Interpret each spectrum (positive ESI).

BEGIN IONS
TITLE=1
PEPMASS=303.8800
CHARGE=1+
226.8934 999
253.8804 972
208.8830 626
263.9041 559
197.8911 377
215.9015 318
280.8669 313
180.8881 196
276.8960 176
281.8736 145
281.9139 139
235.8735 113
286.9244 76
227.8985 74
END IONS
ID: Likely inorganic or metal-containing ion. (p = 0.80). Observed at 64 s.

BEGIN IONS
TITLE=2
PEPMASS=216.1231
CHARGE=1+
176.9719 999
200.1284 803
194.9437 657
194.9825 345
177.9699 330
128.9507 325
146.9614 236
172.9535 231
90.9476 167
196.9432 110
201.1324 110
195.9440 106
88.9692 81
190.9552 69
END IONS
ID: Tentative composition C10H18NO4+. Some main peaks are unassigned, so the spectrum may be mixed. Observed at 64 s.

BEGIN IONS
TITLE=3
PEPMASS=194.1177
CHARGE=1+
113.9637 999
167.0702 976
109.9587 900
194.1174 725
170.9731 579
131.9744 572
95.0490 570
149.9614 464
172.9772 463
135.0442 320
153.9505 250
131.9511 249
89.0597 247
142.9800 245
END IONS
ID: C11H16NO2+; most likely C11H15NO2 as [M+H]+. No structure assigned. Some main peaks are unassigned, so the spectrum may be mixed. Observed at 65 s.

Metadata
Acquired on: Q Exactive
Preparation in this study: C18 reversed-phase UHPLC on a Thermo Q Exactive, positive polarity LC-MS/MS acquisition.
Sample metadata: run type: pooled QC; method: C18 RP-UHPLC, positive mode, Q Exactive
Dataset: ONR HumanStudy
Tags: Sleep
